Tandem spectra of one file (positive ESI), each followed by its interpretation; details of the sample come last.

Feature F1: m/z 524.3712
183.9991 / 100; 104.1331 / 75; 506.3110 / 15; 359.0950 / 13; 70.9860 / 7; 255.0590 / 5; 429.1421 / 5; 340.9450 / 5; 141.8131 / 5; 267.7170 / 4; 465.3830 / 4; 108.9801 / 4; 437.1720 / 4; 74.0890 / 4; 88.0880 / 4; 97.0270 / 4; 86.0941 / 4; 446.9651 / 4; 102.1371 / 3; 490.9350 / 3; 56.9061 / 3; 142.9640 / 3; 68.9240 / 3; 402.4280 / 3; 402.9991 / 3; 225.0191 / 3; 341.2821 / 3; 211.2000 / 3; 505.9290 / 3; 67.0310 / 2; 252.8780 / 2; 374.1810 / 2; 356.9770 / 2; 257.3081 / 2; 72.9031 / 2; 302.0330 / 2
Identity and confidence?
Tentative composition C26H55NO7P+. Observed at 48.7 min.

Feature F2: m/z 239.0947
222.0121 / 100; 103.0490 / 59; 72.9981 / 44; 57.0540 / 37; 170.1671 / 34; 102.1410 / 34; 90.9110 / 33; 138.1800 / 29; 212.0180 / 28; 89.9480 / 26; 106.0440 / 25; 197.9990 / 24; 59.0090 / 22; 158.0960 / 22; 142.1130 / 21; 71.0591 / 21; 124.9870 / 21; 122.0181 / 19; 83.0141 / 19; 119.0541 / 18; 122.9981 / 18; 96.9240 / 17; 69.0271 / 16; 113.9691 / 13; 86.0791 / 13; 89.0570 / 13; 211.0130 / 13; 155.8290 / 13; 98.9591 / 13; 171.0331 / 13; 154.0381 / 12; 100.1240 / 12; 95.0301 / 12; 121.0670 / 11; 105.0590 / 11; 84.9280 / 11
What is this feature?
No confident match or formula. Observed at 48.7 min.

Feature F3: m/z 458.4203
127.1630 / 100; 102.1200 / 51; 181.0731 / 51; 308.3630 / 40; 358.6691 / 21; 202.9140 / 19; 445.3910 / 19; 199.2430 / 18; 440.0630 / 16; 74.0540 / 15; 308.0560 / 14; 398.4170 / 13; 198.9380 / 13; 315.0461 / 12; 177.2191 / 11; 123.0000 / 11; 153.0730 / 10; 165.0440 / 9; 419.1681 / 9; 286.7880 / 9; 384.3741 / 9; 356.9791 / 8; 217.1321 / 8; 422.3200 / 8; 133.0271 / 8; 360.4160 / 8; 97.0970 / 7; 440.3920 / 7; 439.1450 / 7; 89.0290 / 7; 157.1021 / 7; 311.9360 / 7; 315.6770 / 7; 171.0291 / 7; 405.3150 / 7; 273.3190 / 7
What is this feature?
Tentative composition C27H56NO4+. This scan alone may not settle the call. Much of the strong signal is not assigned to this ion. Observed at 48.7 min.

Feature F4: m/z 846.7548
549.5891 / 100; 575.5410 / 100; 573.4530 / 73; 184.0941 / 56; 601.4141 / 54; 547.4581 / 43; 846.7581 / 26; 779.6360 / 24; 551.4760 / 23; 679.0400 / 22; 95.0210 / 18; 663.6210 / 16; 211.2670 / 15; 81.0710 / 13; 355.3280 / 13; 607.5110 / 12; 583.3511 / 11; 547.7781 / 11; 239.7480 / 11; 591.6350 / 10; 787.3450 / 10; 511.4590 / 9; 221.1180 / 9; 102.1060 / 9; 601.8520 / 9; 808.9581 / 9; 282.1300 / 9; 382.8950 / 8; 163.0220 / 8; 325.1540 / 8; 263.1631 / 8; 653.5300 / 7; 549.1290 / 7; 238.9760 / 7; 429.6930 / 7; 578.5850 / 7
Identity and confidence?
Tentative composition C53H100NO6+. Observed at 48.7 min.

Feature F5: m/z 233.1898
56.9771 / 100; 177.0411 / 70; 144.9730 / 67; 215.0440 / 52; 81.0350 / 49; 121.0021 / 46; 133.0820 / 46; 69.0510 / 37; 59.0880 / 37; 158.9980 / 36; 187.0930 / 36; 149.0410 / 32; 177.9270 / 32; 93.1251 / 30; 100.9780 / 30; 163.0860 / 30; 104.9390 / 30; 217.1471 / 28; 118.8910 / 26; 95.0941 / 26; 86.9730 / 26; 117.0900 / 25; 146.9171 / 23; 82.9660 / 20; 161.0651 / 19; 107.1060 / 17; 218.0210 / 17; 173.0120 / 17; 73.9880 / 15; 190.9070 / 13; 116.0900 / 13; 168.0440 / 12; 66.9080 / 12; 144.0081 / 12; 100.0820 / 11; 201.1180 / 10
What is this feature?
Tentative composition C16H25O+. Much of the strong signal is not assigned to this ion. Observed at 48.7 min.

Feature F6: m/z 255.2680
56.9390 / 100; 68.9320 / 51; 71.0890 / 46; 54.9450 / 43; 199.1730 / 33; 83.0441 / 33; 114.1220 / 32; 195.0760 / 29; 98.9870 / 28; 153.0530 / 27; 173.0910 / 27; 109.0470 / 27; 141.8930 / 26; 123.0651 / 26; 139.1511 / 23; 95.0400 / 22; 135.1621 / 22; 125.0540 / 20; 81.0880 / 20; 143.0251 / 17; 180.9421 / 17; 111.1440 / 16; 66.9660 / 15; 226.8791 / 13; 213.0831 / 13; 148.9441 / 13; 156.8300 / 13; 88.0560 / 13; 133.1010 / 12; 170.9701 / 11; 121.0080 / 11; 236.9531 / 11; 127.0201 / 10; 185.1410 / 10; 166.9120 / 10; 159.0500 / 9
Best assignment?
Unknown. Observed at 48.7 min.

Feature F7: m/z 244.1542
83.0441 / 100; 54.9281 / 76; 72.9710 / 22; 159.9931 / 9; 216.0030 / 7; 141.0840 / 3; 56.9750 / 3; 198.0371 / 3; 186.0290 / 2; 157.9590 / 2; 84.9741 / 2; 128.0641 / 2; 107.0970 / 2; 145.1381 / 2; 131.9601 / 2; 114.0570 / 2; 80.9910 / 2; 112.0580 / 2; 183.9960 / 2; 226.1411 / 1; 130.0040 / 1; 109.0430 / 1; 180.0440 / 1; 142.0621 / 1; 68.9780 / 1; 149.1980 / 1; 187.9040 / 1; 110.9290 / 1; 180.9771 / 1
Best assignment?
The ion is C12H22NO4+. This scan alone may not settle the call. Much of the strong signal is not assigned to this ion. Observed at 48.7 min.

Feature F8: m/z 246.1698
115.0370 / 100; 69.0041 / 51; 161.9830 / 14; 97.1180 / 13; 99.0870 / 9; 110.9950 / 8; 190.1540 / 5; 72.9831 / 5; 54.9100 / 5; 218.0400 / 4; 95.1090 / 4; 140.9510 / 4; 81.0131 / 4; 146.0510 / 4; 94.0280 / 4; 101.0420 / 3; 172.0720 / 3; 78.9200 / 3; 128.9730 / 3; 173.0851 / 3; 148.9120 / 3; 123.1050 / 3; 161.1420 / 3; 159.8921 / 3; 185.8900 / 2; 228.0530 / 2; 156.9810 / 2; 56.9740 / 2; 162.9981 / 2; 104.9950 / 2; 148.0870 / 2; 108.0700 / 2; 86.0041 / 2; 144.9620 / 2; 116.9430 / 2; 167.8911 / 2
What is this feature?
Tentative composition C12H24NO4+. Much of the strong signal is not assigned to this ion. Observed at 48.7 min.

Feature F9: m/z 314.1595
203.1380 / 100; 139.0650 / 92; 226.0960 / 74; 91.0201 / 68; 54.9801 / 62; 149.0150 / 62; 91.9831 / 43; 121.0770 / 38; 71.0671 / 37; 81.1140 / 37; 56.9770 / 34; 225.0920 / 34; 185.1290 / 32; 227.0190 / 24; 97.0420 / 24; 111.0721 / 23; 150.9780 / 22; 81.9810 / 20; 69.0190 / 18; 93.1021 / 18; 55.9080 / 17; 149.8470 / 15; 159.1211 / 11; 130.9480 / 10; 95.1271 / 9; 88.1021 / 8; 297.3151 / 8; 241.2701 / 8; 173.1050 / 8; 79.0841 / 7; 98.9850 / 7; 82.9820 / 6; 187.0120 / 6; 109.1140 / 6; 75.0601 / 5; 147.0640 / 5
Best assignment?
Tentative composition C15H24NO6+. This scan alone may not settle the call. Much of the strong signal is not assigned to this ion. Observed at 48.7 min.

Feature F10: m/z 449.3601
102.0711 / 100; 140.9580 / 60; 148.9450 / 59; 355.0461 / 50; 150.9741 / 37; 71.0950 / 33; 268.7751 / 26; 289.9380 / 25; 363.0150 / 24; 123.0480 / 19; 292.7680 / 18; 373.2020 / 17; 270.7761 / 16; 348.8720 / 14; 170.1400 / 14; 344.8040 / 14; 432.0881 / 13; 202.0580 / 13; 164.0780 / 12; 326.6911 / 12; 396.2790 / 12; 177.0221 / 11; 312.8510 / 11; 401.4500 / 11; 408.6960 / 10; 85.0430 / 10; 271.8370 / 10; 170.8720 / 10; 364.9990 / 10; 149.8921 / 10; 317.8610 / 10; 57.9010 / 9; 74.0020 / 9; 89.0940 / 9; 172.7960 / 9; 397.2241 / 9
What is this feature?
Tentative composition C26H50NaO4+. Another ion of the same compound would help confirm this. Much of the strong signal is not assigned to this ion. Observed at 48.7 min.

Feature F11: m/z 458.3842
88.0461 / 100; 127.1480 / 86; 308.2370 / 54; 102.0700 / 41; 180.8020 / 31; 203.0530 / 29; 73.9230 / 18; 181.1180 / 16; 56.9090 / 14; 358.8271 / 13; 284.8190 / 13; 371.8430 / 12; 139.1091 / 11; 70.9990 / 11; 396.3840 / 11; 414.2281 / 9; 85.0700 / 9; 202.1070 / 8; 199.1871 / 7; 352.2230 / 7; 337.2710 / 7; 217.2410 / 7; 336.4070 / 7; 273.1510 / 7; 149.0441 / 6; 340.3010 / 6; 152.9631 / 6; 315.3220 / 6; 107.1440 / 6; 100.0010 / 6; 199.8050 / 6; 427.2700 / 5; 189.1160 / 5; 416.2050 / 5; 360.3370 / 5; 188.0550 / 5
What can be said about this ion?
Unassigned. Observed at 48.7 min.

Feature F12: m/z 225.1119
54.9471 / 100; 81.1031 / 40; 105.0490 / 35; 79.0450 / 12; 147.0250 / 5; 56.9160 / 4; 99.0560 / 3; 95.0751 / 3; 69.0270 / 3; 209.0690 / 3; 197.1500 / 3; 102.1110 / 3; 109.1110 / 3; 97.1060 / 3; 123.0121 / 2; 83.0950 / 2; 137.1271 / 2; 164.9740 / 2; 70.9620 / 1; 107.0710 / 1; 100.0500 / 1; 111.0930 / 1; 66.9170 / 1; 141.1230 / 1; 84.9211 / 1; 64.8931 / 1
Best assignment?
The ion is C12H17O4+. This scan alone may not settle the call. Much of the strong signal is not assigned to this ion. Observed at 48.8 min.

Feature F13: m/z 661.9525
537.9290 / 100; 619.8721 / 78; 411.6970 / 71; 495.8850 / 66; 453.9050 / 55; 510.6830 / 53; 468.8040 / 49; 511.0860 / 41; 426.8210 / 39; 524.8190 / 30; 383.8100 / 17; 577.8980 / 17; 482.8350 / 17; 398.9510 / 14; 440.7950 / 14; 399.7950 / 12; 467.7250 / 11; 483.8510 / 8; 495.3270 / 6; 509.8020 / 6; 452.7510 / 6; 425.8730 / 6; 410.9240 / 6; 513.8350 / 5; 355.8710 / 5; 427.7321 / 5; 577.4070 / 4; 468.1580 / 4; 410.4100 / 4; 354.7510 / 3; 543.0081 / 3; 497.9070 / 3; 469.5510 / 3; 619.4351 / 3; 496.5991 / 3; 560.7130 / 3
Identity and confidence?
Likely inorganic or metal-containing ion. Observed at 48.8 min.

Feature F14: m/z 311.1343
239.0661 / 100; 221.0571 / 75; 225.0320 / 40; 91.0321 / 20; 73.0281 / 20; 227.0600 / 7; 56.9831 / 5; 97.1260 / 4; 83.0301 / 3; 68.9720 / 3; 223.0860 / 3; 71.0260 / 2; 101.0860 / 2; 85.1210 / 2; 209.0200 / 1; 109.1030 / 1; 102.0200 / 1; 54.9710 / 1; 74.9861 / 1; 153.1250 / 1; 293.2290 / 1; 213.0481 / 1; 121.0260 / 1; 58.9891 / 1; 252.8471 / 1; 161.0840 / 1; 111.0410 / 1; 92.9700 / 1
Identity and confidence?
Likely siloxane background ion. This scan alone may not settle the call. Observed at 48.8 min.

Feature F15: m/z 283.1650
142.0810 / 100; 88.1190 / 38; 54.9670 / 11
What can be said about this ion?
Tentative composition C14H23N2O4+. This scan alone may not settle the call. Much of the strong signal is not assigned to this ion. Observed at 48.8 min.

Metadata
Organism or sample type: Homo sapiens
MS platform: Orbitrap Eclipse
Material: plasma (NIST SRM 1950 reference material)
Method: MS/MS in quadrupole linear ion trap
Project: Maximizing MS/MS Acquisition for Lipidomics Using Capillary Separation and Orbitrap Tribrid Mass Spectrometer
